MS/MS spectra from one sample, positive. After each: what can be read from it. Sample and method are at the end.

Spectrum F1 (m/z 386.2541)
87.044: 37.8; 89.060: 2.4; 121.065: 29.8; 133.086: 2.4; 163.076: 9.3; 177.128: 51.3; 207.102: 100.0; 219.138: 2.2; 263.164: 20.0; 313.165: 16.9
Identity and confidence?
Likely Cc1cc(CCC(=O)OCCOCCOCCO)cc(C(C)(C)C)c1O (C20H32O6, [M+NH4]+). Likely class: Benzene and substituted derivatives. It comes off at 520 s.
Peaks: 313.165 C16H25O6+ (*c1cc(CCC(=O)OCCOCCOCCO)cc(C)c1O); 207.102 C12H15O3+; 177.128 C12H17O+ (*Cc1cc(C)c(O)c(C(C)(C)C)c1); 163.076 C10H11O2+; 121.065 C8H9O+; 87.044 C4H7O2+
Possible structures for C20H32O6 [M+NH4]+ (probability): 0.80 Cc1cc(CCC(=O)OCCOCCOCCO)cc(C(C)(C)C)c1O; 0.20 none of these

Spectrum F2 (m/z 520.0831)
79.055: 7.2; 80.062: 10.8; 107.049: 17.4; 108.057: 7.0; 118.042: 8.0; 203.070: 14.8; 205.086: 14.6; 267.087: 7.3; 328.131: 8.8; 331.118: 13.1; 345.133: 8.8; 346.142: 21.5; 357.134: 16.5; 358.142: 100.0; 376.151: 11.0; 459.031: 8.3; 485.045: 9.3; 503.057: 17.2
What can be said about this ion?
Losses from the precursor: NH3 to 503.057. Low-mass fragments fit 107.049 C7H7O+, 79.055 C6H7+. Tentative formulas, best first: C25H23KNO7S+ 0.09. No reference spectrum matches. It comes off at 524 s.

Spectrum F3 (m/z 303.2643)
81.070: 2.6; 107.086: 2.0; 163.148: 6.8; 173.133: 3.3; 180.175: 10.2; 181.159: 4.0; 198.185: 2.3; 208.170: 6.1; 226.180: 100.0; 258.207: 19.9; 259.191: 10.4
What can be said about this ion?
Tentative composition C16H35N2O3+. It comes off at 537 s.
Peaks: 258.207 C14H28NO3+ (loss of C2H7N); 226.180 C13H24NO2+ (loss of C3H11NO); 208.170 C13H22NO+ (loss of C3H13NO2); 163.148 C12H19+

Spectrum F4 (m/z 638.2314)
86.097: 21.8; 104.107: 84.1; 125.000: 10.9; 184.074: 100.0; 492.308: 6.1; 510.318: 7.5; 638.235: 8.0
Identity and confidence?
Low-mass fragments fit 104.107 C5H14NO+, 86.097 C5H12N+. No confident formula. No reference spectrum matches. It comes off at 542 s.

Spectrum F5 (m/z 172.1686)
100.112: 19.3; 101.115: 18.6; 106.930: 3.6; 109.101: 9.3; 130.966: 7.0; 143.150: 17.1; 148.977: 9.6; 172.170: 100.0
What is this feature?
Low-mass fragments fit 100.112 C6H14N+. No confident formula. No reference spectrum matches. It comes off at 545 s.

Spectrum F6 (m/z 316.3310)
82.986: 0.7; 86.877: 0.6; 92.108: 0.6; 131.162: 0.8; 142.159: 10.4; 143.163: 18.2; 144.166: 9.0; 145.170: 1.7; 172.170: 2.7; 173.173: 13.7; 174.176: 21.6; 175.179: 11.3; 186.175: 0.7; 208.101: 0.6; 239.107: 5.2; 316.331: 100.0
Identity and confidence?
Low-mass fragments fit 172.170 C10H22NO+, 142.159 C9H20N+. No confident formula. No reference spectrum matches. It comes off at 546 s.

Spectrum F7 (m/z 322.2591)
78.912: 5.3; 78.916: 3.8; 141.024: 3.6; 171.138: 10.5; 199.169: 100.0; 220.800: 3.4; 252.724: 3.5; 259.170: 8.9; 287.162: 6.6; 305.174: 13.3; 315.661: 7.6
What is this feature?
The ion is C16H36NO5+. This scan alone may not settle the call. Much of the strong signal is not assigned to this ion. It comes off at 512 s.

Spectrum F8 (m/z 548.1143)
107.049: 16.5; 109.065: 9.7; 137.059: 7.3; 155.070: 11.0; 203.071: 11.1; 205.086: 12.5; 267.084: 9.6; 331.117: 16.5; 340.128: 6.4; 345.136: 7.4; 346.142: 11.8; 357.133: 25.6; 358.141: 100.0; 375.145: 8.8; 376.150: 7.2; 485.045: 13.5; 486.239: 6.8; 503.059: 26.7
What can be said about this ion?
Low-mass fragments fit 155.070 C8H11O3+, 109.065 C7H9O+, 107.049 C7H7O+. No confident formula. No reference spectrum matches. It comes off at 524 s.

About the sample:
Source given for the study: Ocean Environmental Samples
Instrument: Q Exactive
Method: Q Exactive LC-MS
Data set: 220420 PlumesBlooms EnvMetabOrbi
Tags: Ocean
